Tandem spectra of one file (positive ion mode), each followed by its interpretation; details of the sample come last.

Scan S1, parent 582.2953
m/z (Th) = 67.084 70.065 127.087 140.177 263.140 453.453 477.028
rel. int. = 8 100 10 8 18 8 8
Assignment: Low-mass fragments fit 127.087 C6H11N2O+, 70.065 C4H8N+. Elutes at 305 s. CE 50.

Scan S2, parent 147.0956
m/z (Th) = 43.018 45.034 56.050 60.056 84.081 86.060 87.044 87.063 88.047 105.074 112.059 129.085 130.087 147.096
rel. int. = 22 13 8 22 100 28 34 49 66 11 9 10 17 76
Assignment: Ion formula C5H12N3O2+; adduct and structure open. What was isolated is the M+1 isotope of that ion. Elutes at 388 s. CE 50.

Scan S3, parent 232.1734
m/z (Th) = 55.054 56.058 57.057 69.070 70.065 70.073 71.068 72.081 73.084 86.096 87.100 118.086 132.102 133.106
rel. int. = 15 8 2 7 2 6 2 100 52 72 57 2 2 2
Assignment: Tentatively ValylIsoleucine, CCC(C)C(NC(=O)C(N)C(C)C)C(=O)O or a related isomer (C11H22N2O3, [M+H]+). What was isolated is the M+1 isotope of that ion. Confidence 0.51. Elutes at 180 s. CE 50.

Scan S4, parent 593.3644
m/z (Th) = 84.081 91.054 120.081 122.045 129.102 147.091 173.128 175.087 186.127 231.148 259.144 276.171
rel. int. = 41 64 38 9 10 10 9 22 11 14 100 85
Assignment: Low-mass fragments fit 173.128 C8H17N2O2+, 147.091 C9H11N2+, 129.102 C6H13N2O+, 120.081 C8H10N+, 91.054 C7H7+, 84.081 C5H10N+. Ranked ion formulas (unconfirmed): C29H49N6O7+ 0.20. Elutes at 316 s. CE 50.

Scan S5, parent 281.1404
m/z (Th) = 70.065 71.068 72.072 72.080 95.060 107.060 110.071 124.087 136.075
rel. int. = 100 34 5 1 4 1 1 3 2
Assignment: Tentative composition C14H19N2O4+. What was isolated is the M+2 isotope of that ion. Confidence 0.65. Elutes at 433 s. CE 50.

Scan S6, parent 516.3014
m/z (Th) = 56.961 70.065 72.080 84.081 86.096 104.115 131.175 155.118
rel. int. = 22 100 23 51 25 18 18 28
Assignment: Low-mass fragments fit 155.118 C8H15N2O+, 86.096 C5H12N+, 84.081 C5H10N+, 72.080 C4H10N+, 70.065 C4H8N+. Elutes at 400 s. CE 50.

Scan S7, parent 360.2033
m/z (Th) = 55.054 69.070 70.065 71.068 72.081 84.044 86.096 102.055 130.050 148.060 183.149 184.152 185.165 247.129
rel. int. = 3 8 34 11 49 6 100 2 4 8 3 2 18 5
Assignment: Tentative composition C16H28N3O6+. What was isolated is the M+2 isotope of that ion. Confidence 0.71. The spectrum may be mixed. Elutes at 418 s. CE 50.

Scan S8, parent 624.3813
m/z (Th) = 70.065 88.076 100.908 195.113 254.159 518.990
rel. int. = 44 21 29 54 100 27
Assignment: Low-mass fragments fit 88.076 C4H10NO+, 70.065 C4H8N+. Elutes at 306 s. CE 50.

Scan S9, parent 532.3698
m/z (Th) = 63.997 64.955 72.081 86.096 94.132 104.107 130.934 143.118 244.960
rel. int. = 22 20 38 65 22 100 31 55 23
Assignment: Low-mass fragments fit 143.118 C7H15N2O+, 104.107 C5H14NO+, 86.096 C5H12N+, 72.081 C4H10N+. Elutes at 213 s. CE 50.

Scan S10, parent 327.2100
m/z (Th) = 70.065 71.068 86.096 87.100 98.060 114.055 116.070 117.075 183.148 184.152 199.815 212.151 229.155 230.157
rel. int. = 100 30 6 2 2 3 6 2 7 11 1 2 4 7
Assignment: Likely formula C16H27N3O4 ([M+H]+, ion C16H28N3O4+). What was isolated is the M+1 isotope of that ion. Confidence 0.91. Elutes at 228 s. CE 50.

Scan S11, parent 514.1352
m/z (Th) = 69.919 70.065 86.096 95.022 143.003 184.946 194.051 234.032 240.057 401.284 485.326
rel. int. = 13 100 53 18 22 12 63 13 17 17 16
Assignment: Low-mass fragments fit 86.096 C5H12N+, 70.065 C4H8N+. The spectrum may be mixed. Elutes at 409 s. CE 50.

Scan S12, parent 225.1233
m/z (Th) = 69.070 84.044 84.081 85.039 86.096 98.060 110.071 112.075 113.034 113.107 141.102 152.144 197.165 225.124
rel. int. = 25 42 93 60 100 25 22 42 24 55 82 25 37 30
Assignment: Tentative composition C11H17N2O3+. Confidence 0.58. Elutes at 232 s. CE 50.
Peaks:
- 69.070: C5H9+
- 84.044: C4H6NO+
- 84.081: C5H10N+
- 85.039: C3H5N2O+
- 86.096: C5H12N+
- 98.060: C5H8NO+
- 112.075: C6H10NO+
- 113.034: C4H5N2O2+
- 113.107: C6H13N2+
- 141.102: C7H13N2O+ (C4H4O2 lost)
- 225.124: precursor

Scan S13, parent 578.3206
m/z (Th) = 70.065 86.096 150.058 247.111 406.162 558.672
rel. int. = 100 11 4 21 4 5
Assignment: Low-mass fragments fit 86.096 C5H12N+, 70.065 C4H8N+. Elutes at 360 s. CE 50.

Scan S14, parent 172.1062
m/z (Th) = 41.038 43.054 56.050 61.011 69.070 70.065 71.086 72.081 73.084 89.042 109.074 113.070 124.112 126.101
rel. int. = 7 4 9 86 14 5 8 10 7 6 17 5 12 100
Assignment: Precursor loses CH2O2 to 126.101. Low-mass fragments fit 72.081 C4H10N+, 71.086 C5H11+, 69.070 C5H9+, 56.050 C3H6N+, 41.038 C3H5+. Elutes at 313 s. CE 50.

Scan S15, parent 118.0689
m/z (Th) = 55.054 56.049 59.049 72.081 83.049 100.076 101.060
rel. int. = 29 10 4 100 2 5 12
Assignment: Low-mass fragments fit 72.081 C4H10N+, 56.049 C3H6N+, 55.054 C4H7+. The spectrum may be mixed. Elutes at 400 s. CE 50.

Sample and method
Source: Escherichia coli
Acquired on: Thermo Orbitrap Exploris 240
This injection: treatment: untreated growth control; strain: clinical isolate; material: culture supernatant; time: 2 h; timepoint: 2h; sample source: E coli bacteria medium supernatant
Study: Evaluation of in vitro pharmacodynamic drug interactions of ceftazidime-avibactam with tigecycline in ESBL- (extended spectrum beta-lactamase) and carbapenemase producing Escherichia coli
